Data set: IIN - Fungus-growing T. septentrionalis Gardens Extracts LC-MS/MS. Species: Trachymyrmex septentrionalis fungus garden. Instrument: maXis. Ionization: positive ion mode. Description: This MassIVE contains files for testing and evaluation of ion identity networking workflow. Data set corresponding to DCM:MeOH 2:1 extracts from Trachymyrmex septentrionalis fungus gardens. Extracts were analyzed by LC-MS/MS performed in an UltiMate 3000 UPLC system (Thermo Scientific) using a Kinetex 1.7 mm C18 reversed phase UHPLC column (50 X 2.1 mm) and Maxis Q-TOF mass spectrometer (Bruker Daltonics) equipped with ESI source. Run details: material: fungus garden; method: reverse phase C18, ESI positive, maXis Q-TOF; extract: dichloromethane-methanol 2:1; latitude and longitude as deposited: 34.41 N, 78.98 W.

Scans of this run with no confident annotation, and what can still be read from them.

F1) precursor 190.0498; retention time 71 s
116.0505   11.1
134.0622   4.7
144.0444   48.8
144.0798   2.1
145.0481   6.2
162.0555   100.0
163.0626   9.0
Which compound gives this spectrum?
Likely Kynurenic acid, O=C(O)c1cc(=O)c2ccccc2[nH]1 (C10H7NO3, [M+H]+). Likely class: Quinolines and derivatives. Estimated probability 0.79.
Possible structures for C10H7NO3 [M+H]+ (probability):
- Kynurenic acid, O=C(O)c1cc(=O)c2ccccc2[nH]1: 0.79
- 8-hydroxy-2-quinolinecarboxylic acid, O=C(O)c1ccc2cccc(O)c2n1: 0.05
- none of these: 0.16
Peaks:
- 116.0505 = C8H6N+ (C2H2O3 lost)
- 144.0444 = C9H6NO+ (CH2O2 lost)
- 162.0555 = C9H8NO2+ (CO lost)

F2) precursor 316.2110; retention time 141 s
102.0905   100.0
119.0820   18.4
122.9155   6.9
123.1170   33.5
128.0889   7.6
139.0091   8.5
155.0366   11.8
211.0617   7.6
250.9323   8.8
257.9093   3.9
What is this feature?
Best ion formula, uncertain: C16H30NO5+. A better scan would help confirm this. Estimated probability 0.86.
Peaks:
- 102.0905 = C5H12NO+
- 123.1170 = C9H15+ (C7H15NO5 lost)

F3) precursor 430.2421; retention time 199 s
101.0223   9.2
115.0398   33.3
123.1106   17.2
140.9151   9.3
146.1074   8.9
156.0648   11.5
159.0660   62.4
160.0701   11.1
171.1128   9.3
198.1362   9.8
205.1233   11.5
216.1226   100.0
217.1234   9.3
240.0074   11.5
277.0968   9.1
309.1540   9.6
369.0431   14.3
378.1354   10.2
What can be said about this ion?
Likely COC(=O)CCC(=O)OCCN1C(C)(C)CC(OC(=O)CCC(=O)OC)CC1(C)C (C21H35NO8, [M+H]+). A better scan would help confirm this. Estimated probability 0.73.
Possible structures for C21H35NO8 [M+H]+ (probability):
- COC(=O)CCC(=O)OCCN1C(C)(C)CC(OC(=O)CCC(=O)OC)CC1(C)C: 0.73
- none of these: 0.27
Peaks:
- 101.0223 = C4H5O3+
- 115.0398 = C5H7O3+
- 156.0648 = C7H10NO3+
- 159.0660 = C7H11O4+
- 205.1233 = C13H17O2+
- 216.1226 = C10H18NO4+
- 309.1540 = C13H25O8+ (C8H11N lost)

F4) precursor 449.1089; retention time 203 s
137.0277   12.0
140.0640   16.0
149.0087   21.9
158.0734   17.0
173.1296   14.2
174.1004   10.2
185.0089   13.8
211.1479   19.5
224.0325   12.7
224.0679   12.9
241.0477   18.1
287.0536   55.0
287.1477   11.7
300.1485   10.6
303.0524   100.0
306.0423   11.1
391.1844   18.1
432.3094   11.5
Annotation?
Best ion formula, uncertain: C21H21O11+.

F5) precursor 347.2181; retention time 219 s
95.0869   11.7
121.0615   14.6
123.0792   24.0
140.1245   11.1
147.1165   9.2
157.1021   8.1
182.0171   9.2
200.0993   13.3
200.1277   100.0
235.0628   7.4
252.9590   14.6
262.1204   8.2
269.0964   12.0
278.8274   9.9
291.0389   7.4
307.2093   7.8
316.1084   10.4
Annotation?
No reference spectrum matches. Candidate ion formulas, none certain: C16H31N2O6+ 0.13. Low-mass fragments fit 157.1021 C12H13+, 147.1165 C11H15+.

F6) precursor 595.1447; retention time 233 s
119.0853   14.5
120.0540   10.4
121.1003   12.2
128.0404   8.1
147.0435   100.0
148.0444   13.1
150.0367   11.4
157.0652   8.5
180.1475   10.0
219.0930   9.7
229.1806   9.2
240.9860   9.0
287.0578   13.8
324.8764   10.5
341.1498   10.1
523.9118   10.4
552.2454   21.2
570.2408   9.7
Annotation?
[M+H]+ of C30H26O13; a weak lead is Tiliroside, O=C(C=Cc1ccc(O)cc1)OCC1OC(Oc2c(-c3ccc(O)cc3)oc3cc(O)cc(O)c3c2=O)C(O)C(O)C1O or something close to it. Estimated probability 0.69.
Possible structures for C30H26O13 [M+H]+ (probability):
- Tiliroside, O=C(C=Cc1ccc(O)cc1)OCC1OC(Oc2c(-c3ccc(O)cc3)oc3cc(O)cc(O)c3c2=O)C(O)C(O)C1O: 0.20
- none of these: 0.80
Peaks:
- 119.0853 = C9H11+
- 121.1003 = C9H13+
- 147.0435 = C9H7O2+
- 157.0652 = C11H9O+

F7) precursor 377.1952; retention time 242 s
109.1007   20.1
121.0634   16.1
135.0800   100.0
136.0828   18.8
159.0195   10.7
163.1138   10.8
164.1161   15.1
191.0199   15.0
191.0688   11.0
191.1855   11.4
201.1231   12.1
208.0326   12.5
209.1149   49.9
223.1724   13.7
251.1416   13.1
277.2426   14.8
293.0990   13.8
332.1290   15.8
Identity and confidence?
Tentatively Bisphenol A bis(2,3-dihydroxypropyl) ether, CC(C)(c1ccc(OCC(O)CO)cc1)c1ccc(OCC(O)CO)cc1 (C21H28O6, [M+H]+). Much of the strong signal is not assigned to this ion.

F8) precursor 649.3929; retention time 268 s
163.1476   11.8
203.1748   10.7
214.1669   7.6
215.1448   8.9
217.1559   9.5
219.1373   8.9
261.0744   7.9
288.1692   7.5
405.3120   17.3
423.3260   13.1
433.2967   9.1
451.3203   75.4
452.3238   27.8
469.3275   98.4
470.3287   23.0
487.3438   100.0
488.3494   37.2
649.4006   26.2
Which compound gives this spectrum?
Best ion formula, uncertain: C36H57O10+. Estimated probability 0.77.
Peaks:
- 163.1476 = C12H19+
- 219.1373 = C14H19O2+
- 261.0744 = C14H13O5+
- 405.3120 = C29H41O+
- 423.3260 = C29H43O2+
- 433.2967 = C26H41O5+
- 451.3203 = C30H43O3+ (C6H14O7 lost)
- 469.3275 = C30H45O4+ (C6H12O6 lost)
- 487.3438 = C30H47O5+ (C6H10O5 lost)
- 649.4006 = C36H57O10+ (precursor)

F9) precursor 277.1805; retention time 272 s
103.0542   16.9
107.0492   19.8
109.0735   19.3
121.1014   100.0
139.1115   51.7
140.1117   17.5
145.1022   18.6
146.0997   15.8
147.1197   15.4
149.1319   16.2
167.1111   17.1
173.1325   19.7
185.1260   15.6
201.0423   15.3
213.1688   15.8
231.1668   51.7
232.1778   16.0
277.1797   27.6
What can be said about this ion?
Best ion formula, uncertain: C17H25O3+. Much of the strong signal is not assigned to this ion.

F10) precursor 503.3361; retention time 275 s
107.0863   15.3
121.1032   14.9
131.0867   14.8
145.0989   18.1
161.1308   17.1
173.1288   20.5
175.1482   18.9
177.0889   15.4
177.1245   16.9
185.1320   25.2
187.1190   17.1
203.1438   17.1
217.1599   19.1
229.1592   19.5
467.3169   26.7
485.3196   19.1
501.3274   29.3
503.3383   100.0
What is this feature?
Best ion formula, uncertain: C30H47O6+. A better scan would help confirm this.

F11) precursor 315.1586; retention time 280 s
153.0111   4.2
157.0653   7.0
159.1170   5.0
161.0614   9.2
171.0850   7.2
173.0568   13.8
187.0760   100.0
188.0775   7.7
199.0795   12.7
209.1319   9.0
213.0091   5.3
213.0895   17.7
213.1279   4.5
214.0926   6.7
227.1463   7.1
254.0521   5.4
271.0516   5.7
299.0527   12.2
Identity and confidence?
Likely formula C19H22O4 ([M+H]+, ion C19H23O4+). Estimated probability 0.85.
Peaks:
- 157.0653 = C11H9O+ (C8H14O3 lost)
- 159.1170 = C12H15+ (C7H8O4 lost)
- 187.0760 = C12H11O2+ (C7H12O2 lost)
- 209.1319 = C16H17+ (C3H6O4 lost)
- 213.0895 = C14H13O2+ (C5H10O2 lost)
- 213.1279 = C15H17O+ (C4H6O3 lost)

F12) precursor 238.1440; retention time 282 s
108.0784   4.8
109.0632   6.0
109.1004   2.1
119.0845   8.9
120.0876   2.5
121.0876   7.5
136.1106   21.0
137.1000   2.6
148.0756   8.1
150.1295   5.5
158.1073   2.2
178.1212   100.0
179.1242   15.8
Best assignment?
Likely formula C13H19NO3 ([M+H]+, ion C13H20NO3+). A better scan would help confirm this. Estimated probability 0.83.
Peaks:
- 119.0845 = C9H11+ (C4H9NO3 lost)
- 136.1106 = C9H14N+ (C4H6O3 lost)
- 148.0756 = C9H10NO+ (C4H10O2 lost)
- 178.1212 = C11H16NO+ (C2H4O2 lost)

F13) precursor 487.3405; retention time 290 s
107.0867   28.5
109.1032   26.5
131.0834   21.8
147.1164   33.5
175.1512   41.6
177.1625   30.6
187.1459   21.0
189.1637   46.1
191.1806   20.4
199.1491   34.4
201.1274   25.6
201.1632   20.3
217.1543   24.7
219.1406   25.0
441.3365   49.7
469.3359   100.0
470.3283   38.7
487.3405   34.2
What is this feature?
Composition C30H47O5+; not identified further. Estimated probability 0.99.
Peaks:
- 107.0867 = C8H11+
- 147.1164 = C11H15+
- 177.1625 = C13H21+
- 189.1637 = C14H21+
- 191.1806 = C14H23+
- 199.1491 = C15H19+
- 201.1274 = C14H17O+
- 201.1632 = C15H21+
- 441.3365 = C29H45O3+ (CH2O2 lost)
- 487.3405 = C30H47O5+ (precursor)

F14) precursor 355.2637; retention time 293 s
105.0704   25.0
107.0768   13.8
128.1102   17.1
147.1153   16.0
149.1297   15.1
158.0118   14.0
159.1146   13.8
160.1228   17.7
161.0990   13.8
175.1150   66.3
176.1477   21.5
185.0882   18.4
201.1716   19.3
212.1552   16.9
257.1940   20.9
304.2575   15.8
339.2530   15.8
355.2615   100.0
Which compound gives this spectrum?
Best ion formula, uncertain: C24H35O2+. Much of the strong signal is not assigned to this ion.

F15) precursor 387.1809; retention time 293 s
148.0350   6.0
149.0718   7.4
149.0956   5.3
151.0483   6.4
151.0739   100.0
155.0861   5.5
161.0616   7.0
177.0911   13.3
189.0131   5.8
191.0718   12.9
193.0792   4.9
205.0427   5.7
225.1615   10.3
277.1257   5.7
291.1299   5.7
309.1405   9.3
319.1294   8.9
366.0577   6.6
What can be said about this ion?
Likely formula C22H26O6 ([M+H]+, ion C22H27O6+). Estimated probability 0.84.
Peaks:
- 149.0956 = C10H13O+
- 151.0739 = C9H11O2+
- 155.0861 = C12H11+
- 177.0911 = C11H13O2+
- 191.0718 = C11H11O3+ (C11H16O3 lost)

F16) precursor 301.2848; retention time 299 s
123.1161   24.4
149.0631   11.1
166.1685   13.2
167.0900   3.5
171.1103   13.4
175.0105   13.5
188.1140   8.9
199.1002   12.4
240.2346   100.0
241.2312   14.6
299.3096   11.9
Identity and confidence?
Best ion formula, uncertain: C17H37N2O2+. Much of the strong signal is not assigned to this ion.

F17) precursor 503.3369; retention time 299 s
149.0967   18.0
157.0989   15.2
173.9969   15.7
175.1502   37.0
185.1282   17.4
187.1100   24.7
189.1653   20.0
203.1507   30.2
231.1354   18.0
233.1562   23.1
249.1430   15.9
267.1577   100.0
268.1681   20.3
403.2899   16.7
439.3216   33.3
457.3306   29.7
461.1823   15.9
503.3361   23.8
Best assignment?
Best ion formula, uncertain: C30H47O6+. Much of the strong signal is not assigned to this ion.

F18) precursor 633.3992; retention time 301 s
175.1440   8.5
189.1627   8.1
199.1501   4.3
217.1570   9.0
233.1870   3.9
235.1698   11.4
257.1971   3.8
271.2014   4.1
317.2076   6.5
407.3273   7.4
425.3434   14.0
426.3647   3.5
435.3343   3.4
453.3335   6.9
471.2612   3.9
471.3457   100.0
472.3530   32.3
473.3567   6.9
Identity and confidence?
Best ion formula, uncertain: C36H57O9+. Estimated probability 0.69.
Possible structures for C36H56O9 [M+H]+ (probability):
- CC1(C(=O)OC2OC(CO)C(O)C(O)C2O)CCC2(C)CCC3(C)C(=CC(=O)C4C5(C)CCC(O)C(C)(C)C5CCC43C)C2C1: 0.20
- C=C(C)C1CCC2(C(=O)OC3OC(CO)C(O)C(O)C3O)CCC3(C)C(CCC4C5(C)CCC(=O)C(C)(CO)C5CCC43C)C12: 0.11
- none of these: 0.69
Peaks:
- 189.1627 = C14H21+
- 217.1570 = C15H21O+
- 235.1698 = C15H23O2+
- 407.3273 = C29H43O+
- 425.3434 = C29H45O2+
- 453.3335 = C30H45O3+ (C6H12O6 lost)
- 471.3457 = C30H47O4+ (C6H10O5 lost)

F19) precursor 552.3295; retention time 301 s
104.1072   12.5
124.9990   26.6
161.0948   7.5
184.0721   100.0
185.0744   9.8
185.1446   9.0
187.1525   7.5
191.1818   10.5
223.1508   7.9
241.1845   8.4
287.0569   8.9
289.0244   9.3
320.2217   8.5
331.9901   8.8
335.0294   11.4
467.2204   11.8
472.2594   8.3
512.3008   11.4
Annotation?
Best ion formula, uncertain: C26H51NO9P+. Estimated probability 0.63.
Peaks:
- 104.1072 = C5H14NO+
- 124.9990 = C2H6O4P+
- 161.0948 = C11H13O+
- 184.0721 = C5H15NO4P+
- 512.3008 = C23H47NO9P+ (C3H4 lost)

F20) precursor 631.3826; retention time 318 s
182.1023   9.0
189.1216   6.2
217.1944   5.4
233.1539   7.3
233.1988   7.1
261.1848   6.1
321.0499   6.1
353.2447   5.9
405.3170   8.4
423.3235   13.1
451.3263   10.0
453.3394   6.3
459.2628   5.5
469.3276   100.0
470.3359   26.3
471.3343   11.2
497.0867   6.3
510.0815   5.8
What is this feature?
Best ion formula, uncertain: C36H55O9+. Estimated probability 0.60.
Peaks:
- 217.1944 = C16H25+
- 233.1539 = C15H21O2+
- 261.1848 = C17H25O2+
- 353.2447 = C24H33O2+
- 405.3170 = C29H41O+
- 423.3235 = C29H43O2+
- 451.3263 = C23H47O8+ (C13H8O lost)
- 469.3276 = C30H45O4+ (C6H10O5 lost)

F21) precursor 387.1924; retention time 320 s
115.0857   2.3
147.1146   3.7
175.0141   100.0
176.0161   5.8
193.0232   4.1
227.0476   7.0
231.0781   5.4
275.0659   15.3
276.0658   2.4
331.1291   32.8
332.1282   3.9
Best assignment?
Best ion formula, uncertain: C19H32O6P+. Estimated probability 0.66.
Possible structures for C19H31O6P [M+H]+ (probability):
- CC(C)(C)c1ccc(OP2(=O)OCC(CO)(CO)CO2)c(C(C)(C)C)c1 (in silico): 0.18
- none of these: 0.82
Peaks:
- 175.0141 = C6H8O4P+
- 227.0476 = C10H12O4P+ (C9H20O2 lost)
- 231.0781 = C10H16O4P+ (C9H16O2 lost)
- 275.0659 = C11H16O6P+ (C8H16 lost)
- 331.1291 = C15H24O6P+ (C4H8 lost)

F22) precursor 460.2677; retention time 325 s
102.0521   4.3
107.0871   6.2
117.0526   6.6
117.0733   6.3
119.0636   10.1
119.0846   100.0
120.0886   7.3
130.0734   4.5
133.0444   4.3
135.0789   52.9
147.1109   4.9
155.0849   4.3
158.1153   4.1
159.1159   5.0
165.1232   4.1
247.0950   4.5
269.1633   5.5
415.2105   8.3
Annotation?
Tentatively N=C(N)c1ccc(OCCCC2CCN(CCCOc3ccc(C(=N)N)cc3)CC2)cc1 (C25H35N5O2, [M+Na]+). Estimated probability 0.60.
Possible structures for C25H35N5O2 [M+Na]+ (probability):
- N=C(N)c1ccc(OCCCC2CCN(CCCOc3ccc(C(=N)N)cc3)CC2)cc1: 0.60
- none of these: 0.40
Peaks:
- 119.0846 = C9H11+
- 155.0849 = C12H11+
- 159.1159 = C12H15+
- 247.0950 = C13H12N4Na+
- 415.2105 = C23H28N4NaO2+ (C2H7N lost)

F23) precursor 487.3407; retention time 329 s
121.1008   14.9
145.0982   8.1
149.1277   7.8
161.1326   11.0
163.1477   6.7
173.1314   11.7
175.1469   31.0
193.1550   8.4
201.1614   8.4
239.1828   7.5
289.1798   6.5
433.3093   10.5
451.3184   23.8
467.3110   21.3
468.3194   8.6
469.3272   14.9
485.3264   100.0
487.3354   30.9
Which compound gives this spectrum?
Likely formula C30H46O5 ([M+H]+, ion C30H47O5+).

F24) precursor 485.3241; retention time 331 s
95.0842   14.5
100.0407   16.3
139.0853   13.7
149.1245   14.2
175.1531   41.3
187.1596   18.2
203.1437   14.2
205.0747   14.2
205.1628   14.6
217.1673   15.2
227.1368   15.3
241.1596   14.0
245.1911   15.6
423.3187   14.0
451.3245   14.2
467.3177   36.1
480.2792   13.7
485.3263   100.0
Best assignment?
Composition C30H45O5+; not identified further. A better scan would help confirm this. Much of the strong signal is not assigned to this ion.

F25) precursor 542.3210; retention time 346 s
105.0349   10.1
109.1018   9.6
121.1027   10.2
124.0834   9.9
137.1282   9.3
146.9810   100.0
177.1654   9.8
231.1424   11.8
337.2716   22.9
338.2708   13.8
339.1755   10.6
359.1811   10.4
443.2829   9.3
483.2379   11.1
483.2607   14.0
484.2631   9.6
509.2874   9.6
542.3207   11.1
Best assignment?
Best ion formula, uncertain: C26H50NNaO7P+. Estimated probability 0.60.
Peaks:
- 109.1018 = C8H13+
- 146.9810 = C2H5NaO4P+
- 542.3207 = C26H50NNaO7P+ (precursor)
